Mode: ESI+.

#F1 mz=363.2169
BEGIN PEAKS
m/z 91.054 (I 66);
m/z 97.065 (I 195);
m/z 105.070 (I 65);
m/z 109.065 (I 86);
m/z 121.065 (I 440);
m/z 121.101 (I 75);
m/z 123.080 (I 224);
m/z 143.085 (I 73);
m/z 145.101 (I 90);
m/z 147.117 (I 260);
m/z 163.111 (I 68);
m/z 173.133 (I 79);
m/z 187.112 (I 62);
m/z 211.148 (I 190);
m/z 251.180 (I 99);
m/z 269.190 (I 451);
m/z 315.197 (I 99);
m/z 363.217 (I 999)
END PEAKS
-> [M+H]+ of C21H30O5; probably Hydrocortisone, CC12CCC(=O)C=C1CCC1C2C(O)CC2(C)C1CCC2(O)C(=O)CO or a near isomer. Likely class: Steroids and steroid derivatives. Estimated probability 0.82. Eluted at 214 s.
Peak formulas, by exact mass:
- 363.217: C21H31O5+ (precursor)
- 269.190: C19H25O+ loss of C2H6O4
- 251.180: C19H23+
- 211.148: C16H19+
- 187.112: C13H15O+
- 173.133: C13H17+
- 163.111: C11H15O+
- 147.117: C11H15+
- 145.101: C11H13+
- 143.085: C11H11+
- 123.080: C8H11O+
- 121.101: C9H13+
- 121.065: C8H9O+
- 109.065: C7H9O+
- 105.070: C8H9+
- 97.065: C6H9O+
- 91.054: C7H7+
Candidates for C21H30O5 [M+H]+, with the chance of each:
- Hydrocortisone, CC12CCC(=O)C=C1CCC1C2C(O)CC2(C)C1CCC2(O)C(=O)CO: 44%
- CC12CCC(=O)C=C1CCC1C2C(O)CC2(C)C(C(=O)C(O)O)CCC12: 10%
- CC12CCC(=O)C=C1CCC1C3CCC(O)(C(=O)CO)C3(C)CCC12O: 7%
- 18-hydroxycorticosterone, CC12CCC(=O)C=C1CCC1C2C(O)CC2(CO)C(C(=O)CO)CCC12: 7%
- CC12CCC(=O)C=C1CCC1C2CCC2(C)C(O)(C(=O)CO)CCC12O: 6%
- other: 26%

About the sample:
Organism: Mus musculus
Acquired on: Q Exactive
Preparation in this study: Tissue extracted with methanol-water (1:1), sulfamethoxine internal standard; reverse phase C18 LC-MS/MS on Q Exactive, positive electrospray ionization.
Sex: female
Extract: methanol-water (1:1)
Method: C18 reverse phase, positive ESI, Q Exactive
Material: adrenal gland
Data set: ABX 3D Mouse Plates 17-21
